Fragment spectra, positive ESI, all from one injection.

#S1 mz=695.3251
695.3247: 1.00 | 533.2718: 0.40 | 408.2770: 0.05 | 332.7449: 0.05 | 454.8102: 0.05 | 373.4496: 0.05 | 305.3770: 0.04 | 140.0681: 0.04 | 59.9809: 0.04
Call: Ion formula probably C33H52NaO14+. Observed at 220 s.
Peak formulas, by exact mass: 533.2718 C27H42NaO9+ (loss of C6H10O5) | 695.3247 C33H52NaO14+ (precursor)

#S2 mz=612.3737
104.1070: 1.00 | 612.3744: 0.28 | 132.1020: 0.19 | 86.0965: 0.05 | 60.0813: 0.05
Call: Fragments with one fitting formula: 104.1070 C5H14NO+, 86.0965 C5H12N+, 60.0813 C3H10N+. Tentative formulas, best first: C32H54NO10+, score 0.44. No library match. Observed at 172 s.

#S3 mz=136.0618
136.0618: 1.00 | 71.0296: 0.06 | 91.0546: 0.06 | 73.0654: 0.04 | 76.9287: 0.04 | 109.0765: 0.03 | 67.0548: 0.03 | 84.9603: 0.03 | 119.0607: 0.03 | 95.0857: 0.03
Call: Ion formula probably C5H6N5+. Observed at 169 s.

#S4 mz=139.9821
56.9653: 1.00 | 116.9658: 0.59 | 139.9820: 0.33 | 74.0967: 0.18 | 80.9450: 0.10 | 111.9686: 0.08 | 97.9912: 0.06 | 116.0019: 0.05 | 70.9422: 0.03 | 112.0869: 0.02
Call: Reads as inorganic or metal-containing ion. Observed at 115 s.

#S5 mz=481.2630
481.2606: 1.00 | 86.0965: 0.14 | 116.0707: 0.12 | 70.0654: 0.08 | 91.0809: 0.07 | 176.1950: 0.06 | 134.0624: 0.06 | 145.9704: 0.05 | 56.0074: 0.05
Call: Ion formula probably C21H38N4NaO7+. Another ion of the same compound would help confirm this. Observed at 119 s.
Peak formulas, by exact mass: 70.0654 C4H8N+ | 86.0965 C5H12N+ | 116.0707 C5H10NO2+ | 145.9704 CHNNaO6+ | 481.2606 C21H38N4NaO7+ (precursor)

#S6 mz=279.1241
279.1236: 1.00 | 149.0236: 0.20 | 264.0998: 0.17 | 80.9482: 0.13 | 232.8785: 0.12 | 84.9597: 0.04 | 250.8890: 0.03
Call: Ion formula probably C16H15N4O+. Observed at 139 s.

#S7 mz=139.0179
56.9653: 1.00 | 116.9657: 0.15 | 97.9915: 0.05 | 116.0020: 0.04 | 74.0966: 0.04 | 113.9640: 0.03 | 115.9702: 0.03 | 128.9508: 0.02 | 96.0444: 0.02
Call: Reads as inorganic or metal-containing ion. Observed at 118 s.

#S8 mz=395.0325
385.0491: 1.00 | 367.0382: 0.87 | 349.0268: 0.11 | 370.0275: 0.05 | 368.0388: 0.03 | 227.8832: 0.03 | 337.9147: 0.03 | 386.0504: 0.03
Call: Mass differences fit CO to 367.0382, CH2O2 to 349.0268. No confident formula. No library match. Observed at 158 s.

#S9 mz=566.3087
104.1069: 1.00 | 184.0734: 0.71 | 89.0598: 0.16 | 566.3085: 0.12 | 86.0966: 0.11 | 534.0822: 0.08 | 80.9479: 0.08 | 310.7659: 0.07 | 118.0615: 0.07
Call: Ion formula probably C26H49NO10P+. Observed at 190 s.
Peak formulas, by exact mass: 86.0966 C5H12N+ | 89.0598 C4H9O2+ | 104.1069 C5H14NO+ | 184.0734 C5H15NO4P+ | 566.3085 C26H49NO10P+ (precursor)

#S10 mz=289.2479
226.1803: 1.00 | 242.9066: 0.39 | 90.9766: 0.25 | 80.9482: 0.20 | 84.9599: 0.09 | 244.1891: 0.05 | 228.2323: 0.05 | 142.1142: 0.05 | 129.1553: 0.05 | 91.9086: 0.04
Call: Ion C15H33N2O3+, likely [M+NH4]+ of C15H29NO3; structure open. A better scan would help confirm this. Observed at 182 s.
Candidates for C15H29NO3 [M+NH4]+, with the chance of each: CN(C)C(=O)CCCCCCCCCCCC(=O)O (in silico) (0.04) | CCNC(=O)CCCCCCCCCCCC(=O)O (in silico) (0.04) | N-Dodecanoyl-N-methylglycine, CCCCCCCCCCCC(=O)N(C)CC(=O)O (0.03) | Gly-C13:0, CCCCCCCCCCCCC(=O)NCC(=O)O (0.03) | none of these (0.86)
Peak formulas, by exact mass: 226.1803 C13H24NO2+ (loss of C2H9NO) | 228.2323 C14H30NO+ (loss of CH3NO2)

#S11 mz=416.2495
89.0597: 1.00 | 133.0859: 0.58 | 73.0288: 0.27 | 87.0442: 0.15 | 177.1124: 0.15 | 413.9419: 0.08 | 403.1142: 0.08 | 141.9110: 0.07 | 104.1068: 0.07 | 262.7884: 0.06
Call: Ion C17H38NO10+, likely [M+NH4]+ of C17H34O10; structure open. Observed at 124 s.
Candidates for C17H34O10 [M+NH4]+, with the chance of each: O=COCCOCCOCCOCCOCCOCCOCCOCCO (in silico) (0.21) | none of these (0.79)
Peak formulas, by exact mass: 73.0288 C3H5O2+ | 87.0442 C4H7O2+ | 89.0597 C4H9O2+ | 133.0859 C6H13O3+ | 177.1124 C8H17O4+

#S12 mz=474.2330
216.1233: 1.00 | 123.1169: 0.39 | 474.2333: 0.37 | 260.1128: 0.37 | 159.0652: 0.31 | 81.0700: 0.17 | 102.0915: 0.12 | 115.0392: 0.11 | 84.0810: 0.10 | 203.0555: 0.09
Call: Ion formula probably C22H36NO10+. Observed at 121 s.
Peak formulas, by exact mass: 81.0700 C6H9+ | 84.0810 C5H10N+ | 102.0915 C5H12NO+ | 115.0392 C5H7O3+ | 123.1169 C9H15+ | 159.0652 C7H11O4+ | 203.0555 C8H11O6+ | 216.1233 C10H18NO4+ | 260.1128 C11H18NO6+ | 474.2333 C22H36NO10+ (precursor)

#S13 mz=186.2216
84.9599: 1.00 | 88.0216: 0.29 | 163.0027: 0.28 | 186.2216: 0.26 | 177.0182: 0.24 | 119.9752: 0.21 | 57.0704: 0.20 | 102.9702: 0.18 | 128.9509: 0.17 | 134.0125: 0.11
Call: Ion formula C12H28N+; adduct and structure open. A better scan would help confirm this. Some main peaks are unassigned, so the spectrum may be mixed. Observed at 212 s.

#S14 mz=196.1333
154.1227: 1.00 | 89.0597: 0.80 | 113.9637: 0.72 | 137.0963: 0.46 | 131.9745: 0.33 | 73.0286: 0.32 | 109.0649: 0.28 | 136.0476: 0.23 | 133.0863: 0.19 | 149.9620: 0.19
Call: Ion formula C11H18NO2+; adduct and structure open. A better scan would help confirm this. Observed at 128 s.
Peak formulas, by exact mass: 73.0286 C3H5O2+ (loss of C8H13N) | 109.0649 C7H9O+ (loss of C4H9NO) | 137.0963 C9H13O+ (loss of C2H5NO) | 154.1227 C9H16NO+ (loss of C2H2O)

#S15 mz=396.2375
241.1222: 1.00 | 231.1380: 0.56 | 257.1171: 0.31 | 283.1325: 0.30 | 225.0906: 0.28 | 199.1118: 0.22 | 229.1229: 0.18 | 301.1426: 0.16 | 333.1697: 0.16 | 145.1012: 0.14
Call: Ion C21H34NO6+, likely [M+NH4]+ of C21H30O6; structure open. Some main peaks are unassigned, so the spectrum may be mixed. Observed at 152 s.

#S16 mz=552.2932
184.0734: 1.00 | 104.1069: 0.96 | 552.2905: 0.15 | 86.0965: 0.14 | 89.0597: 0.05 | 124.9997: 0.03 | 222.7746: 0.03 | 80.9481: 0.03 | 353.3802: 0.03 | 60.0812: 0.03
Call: Fragments with one fitting formula: 104.1069 C5H14NO+, 86.0965 C5H12N+. Tentative formulas, best first: C30H43NNaO7+, score 0.16. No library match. Observed at 168 s.

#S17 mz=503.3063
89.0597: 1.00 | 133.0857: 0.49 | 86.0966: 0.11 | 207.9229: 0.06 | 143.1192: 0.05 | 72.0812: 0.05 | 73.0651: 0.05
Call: Fragments with one fitting formula: 89.0597 C4H9O2+, 86.0966 C5H12N+, 72.0812 C4H10N+. No confident formula. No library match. Observed at 123 s.

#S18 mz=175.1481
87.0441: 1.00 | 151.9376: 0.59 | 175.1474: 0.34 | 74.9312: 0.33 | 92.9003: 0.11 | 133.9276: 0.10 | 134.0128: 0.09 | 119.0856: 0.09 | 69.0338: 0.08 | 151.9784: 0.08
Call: Ion formula probably C13H19+. A better scan would help confirm this. Some main peaks are unassigned, so the spectrum may be mixed. Observed at 199 s.

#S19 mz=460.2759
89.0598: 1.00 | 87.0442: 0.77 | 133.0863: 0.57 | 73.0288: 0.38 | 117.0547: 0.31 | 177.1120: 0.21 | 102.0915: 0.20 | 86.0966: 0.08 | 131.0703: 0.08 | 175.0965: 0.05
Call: Ion formula probably C19H42NO11+. Observed at 128 s.
Peak formulas, by exact mass: 73.0288 C3H5O2+ | 87.0442 C4H7O2+ | 89.0598 C4H9O2+ | 117.0547 C5H9O3+ | 131.0703 C6H11O3+ | 133.0863 C6H13O3+ | 175.0965 C8H15O4+ | 177.1120 C8H17O4+

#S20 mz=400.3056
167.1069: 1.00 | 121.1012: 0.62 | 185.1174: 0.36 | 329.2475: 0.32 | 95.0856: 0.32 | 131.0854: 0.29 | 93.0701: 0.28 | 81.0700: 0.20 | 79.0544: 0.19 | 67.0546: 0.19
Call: Ion C22H42NO5+, likely [M+NH4]+ of C22H38O5; structure open. Observed at 220 s.
Peak formulas, by exact mass: 67.0546 C5H7+ | 79.0544 C6H7+ | 81.0700 C6H9+ | 93.0701 C7H9+ | 95.0856 C7H11+ | 121.1012 C9H13+ | 131.0854 C10H11+ | 167.1069 C10H15O2+ | 185.1174 C10H17O3+ | 329.2475 C22H33O2+ (loss of H9NO3)

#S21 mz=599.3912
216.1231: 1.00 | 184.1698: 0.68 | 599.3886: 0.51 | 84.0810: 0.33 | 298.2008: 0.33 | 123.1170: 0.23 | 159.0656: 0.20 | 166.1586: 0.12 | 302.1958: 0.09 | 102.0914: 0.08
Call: Ion formula probably C31H55N2O9+. Observed at 109 s.
Peak formulas, by exact mass: 84.0810 C5H10N+ | 102.0914 C5H12NO+ | 123.1170 C9H15+ | 159.0656 C7H11O4+ | 166.1586 C11H20N+ | 184.1698 C11H22NO+ | 216.1231 C10H18NO4+ | 298.2008 C16H28NO4+ | 302.1958 C15H28NO5+ | 599.3886 C31H55N2O9+ (precursor)

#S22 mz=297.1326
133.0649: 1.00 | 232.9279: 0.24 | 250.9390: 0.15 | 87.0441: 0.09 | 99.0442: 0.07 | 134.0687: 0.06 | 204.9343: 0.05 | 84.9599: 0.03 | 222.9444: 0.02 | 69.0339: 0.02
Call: Ion formula probably C15H21O6+. A better scan would help confirm this. Observed at 220 s.
Peak formulas, by exact mass: 87.0441 C4H7O2+ | 99.0442 C5H7O2+ (loss of C10H14O4) | 133.0649 C9H9O+ (loss of C6H12O5)

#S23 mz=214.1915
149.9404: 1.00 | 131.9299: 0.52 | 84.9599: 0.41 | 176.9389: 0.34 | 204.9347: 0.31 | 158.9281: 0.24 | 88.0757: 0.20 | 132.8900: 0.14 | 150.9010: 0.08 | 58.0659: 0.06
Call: Fragments with one fitting formula: 88.0757 C4H10NO+, 58.0659 C3H8N+. No confident formula. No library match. Observed at 127 s.

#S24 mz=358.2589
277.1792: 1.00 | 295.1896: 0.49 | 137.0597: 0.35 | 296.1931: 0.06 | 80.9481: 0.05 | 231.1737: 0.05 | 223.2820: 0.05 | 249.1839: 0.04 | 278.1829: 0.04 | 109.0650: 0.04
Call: Tentatively COC(=O)CCCCCCCCCCC1(OC)OC(=O)C(C)=C1C or a related isomer (C19H32O5, [M+NH4]+). Observed at 210 s.
Candidates for C19H32O5 [M+NH4]+, with the chance of each: COC(=O)CCCCCCCCCCC1(OC)OC(=O)C(C)=C1C (0.35) | COC1(OC)CC(=O)C(CCCCCCCCCCO)=C(C)C1=O (0.04) | none of these (0.61)
Peak formulas, by exact mass: 109.0650 C7H9O+ | 137.0597 C8H9O2+ | 231.1737 C16H23O+ (loss of C3H13NO4) | 249.1839 C16H25O2+ (loss of C3H11NO3) | 277.1792 C17H25O3+ (loss of C2H11NO2) | 295.1896 C17H27O4+ (loss of C2H9NO)

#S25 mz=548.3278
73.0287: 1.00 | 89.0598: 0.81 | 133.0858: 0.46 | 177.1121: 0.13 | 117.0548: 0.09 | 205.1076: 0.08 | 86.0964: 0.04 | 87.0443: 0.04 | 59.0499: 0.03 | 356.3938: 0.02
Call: Ion C23H50NO13+, likely [M+NH4]+ of C23H46O13; structure open. Likely class: Carboxylic acids and derivatives. Observed at 135 s.
Candidates for C23H46O13 [M+NH4]+, with the chance of each: O=COCCOCCOCCOCCOCCOCCOCCOCCOCCOCCOCCO (in silico) (0.20) | none of these (0.80)
Peak formulas, by exact mass: 73.0287 C3H5O2+ | 89.0598 C4H9O2+ | 117.0548 C5H9O3+ | 133.0858 C6H13O3+ | 177.1121 C8H17O4+ | 205.1076 C9H17O5+

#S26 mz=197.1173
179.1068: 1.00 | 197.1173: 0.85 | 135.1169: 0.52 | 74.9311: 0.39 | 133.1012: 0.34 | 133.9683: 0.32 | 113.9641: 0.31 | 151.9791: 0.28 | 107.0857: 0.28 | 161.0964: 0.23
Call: Ion C11H17O3+, likely [M+H]+ of C11H16O3; structure open. Observed at 132 s.
Candidates for C11H16O3 [M+H]+, with the chance of each: Loliolide, CC1(C)CC(O)CC2(C)OC(=O)C=C12 (0.39) | CC1=CC(C)(C)C2C(O)OCC2C1=O (0.04) | none of these (0.57)
Peak formulas, by exact mass: 107.0857 C8H11+ (loss of C3H6O3) | 133.1012 C10H13+ (loss of CH2O2 + H2O) | 135.1169 C10H15+ (loss of CH2O3) | 161.0964 C11H13O+ (loss of 2 H2O) | 179.1068 C11H15O2+ (loss of H2O) | 197.1173 C11H17O3+ (precursor)

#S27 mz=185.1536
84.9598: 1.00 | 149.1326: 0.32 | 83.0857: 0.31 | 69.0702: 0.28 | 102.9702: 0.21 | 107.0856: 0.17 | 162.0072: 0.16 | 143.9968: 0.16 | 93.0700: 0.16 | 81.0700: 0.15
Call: Ion formula C11H21O2+; adduct and structure open. Observed at 179 s.
Peak formulas, by exact mass: 69.0702 C5H9+ (loss of C6H12O2) | 81.0700 C6H9+ (loss of C5H12O2) | 83.0857 C6H11+ (loss of C5H10O2) | 93.0700 C7H9+ (loss of C4H12O2) | 107.0856 C8H11+ (loss of C3H10O2) | 149.1326 C11H17+ (loss of 2 H2O)

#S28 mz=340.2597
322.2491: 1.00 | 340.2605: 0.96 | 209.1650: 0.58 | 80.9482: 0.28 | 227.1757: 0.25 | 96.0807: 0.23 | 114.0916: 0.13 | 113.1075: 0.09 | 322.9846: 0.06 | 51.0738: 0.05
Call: Likely O=C1CCCCCNC(=O)CCCCCNC(=O)CCCCCN1 (C18H33N3O3, [M+H]+). Observed at 109 s.
Candidates for C18H33N3O3 [M+H]+, with the chance of each: O=C1CCCCCNC(=O)CCCCCNC(=O)CCCCCN1 (0.72) | none of these (0.28)
Peak formulas, by exact mass: 96.0807 C6H10N+ | 113.1075 C6H13N2+ | 114.0916 C6H12NO+ | 209.1650 C12H21N2O+ (loss of C6H13NO2) | 227.1757 C12H23N2O2+ (loss of C6H11NO) | 322.2491 C18H32N3O2+ (loss of H2O) | 340.2605 C18H34N3O3+ (precursor)

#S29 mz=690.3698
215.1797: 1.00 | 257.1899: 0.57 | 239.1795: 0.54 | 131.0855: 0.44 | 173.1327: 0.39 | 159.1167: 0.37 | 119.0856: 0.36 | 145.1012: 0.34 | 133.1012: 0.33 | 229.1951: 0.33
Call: Ion formula probably C33H56NO14+. Observed at 215 s.
Peak formulas, by exact mass: 119.0856 C9H11+ | 131.0855 C10H11+ | 133.1012 C10H13+ | 145.1012 C11H13+ | 159.1167 C12H15+ | 173.1327 C13H17+ | 215.1797 C16H23+ | 229.1951 C17H25+ | 239.1795 C18H23+ | 257.1899 C18H25O+

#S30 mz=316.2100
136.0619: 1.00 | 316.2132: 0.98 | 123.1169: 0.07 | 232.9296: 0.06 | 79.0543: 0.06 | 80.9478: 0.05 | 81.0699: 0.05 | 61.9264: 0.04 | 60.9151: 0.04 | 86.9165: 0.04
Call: Ion formula probably C16H30NO5+. A better scan would help confirm this. Observed at 189 s.

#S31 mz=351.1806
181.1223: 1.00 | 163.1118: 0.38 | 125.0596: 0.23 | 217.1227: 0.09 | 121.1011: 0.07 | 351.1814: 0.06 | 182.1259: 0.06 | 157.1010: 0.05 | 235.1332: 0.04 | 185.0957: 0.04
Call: Ion formula probably C19H27O6+. Observed at 175 s.
Candidates for C19H26O6 [M+H]+, with the chance of each: CC(=CC=C(O)C(=O)O)C(=O)CCC1C(=O)CCC2(C)C(O)CCC12 (0.24) | none of these (0.76)
Peak formulas, by exact mass: 121.1011 C9H13+ | 125.0596 C7H9O2+ | 157.1010 C12H13+ (loss of C7H14O6) | 163.1118 C11H15O+ (loss of C8H12O5) | 181.1223 C11H17O2+ (loss of C8H10O4) | 185.0957 C13H13O+ (loss of C6H14O5) | 217.1227 C14H17O2+ (loss of C5H10O4) | 235.1332 C14H19O3+ (loss of C5H8O3) | 351.1814 C19H27O6+ (precursor)

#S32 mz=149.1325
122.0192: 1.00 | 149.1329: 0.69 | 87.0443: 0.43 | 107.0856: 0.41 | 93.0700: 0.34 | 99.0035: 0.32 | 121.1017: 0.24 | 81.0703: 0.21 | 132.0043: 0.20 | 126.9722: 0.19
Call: Ion formula probably C11H17+. May be an in-source fragment. Observed at 180 s.

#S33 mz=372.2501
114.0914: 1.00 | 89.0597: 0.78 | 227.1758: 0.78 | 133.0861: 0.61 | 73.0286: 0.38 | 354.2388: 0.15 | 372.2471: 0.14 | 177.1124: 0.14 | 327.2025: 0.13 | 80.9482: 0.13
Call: Ion formula probably C18H34N3O5+. Observed at 110 s.
Peak formulas, by exact mass: 73.0286 C3H5O2+ | 114.0914 C6H12NO+ | 227.1758 C12H23N2O2+ (loss of C6H11NO3) | 327.2025 C17H29NO5+• | 354.2388 C18H32N3O4+ (loss of H2O) | 372.2471 C18H34N3O5+ (precursor)

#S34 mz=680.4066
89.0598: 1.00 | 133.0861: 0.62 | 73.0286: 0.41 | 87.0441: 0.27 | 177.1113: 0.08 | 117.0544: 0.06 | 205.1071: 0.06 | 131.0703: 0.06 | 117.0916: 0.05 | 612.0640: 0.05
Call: Ion C29H62NO16+, likely [M+NH4]+ of C29H58O16; structure open. Observed at 144 s.
Candidates for C29H58O16 [M+NH4]+, with the chance of each: O=COCCOCCOCCOCCOCCOCCOCCOCCOCCOCCOCCOCCOCCOCCO (in silico) (0.18) | O=C(O)CCOCCOCCOCCOCCOCCOCCOCCOCCOCCOCCOCCOCCOCCO (0.07) | COC(=O)COCCOCCOCCOCCOCCOCCOCCOCCOCCOCCOCCOCCOCCO (0.04) | none of these (0.71)
Peak formulas, by exact mass: 73.0286 C3H5O2+ | 87.0441 C4H7O2+ | 89.0598 C4H9O2+ | 117.0544 C5H9O3+ | 117.0916 C6H13O2+ | 131.0703 C6H11O3+ | 133.0861 C6H13O3+ | 177.1113 C8H17O4+ | 205.1071 C9H17O5+

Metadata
Source given for the study: environmental samples
Acquired on: Q Exactive
Preparation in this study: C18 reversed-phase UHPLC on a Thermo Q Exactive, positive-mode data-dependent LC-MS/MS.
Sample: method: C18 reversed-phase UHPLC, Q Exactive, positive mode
Study: EMP 500 Metabolomics
Keywords: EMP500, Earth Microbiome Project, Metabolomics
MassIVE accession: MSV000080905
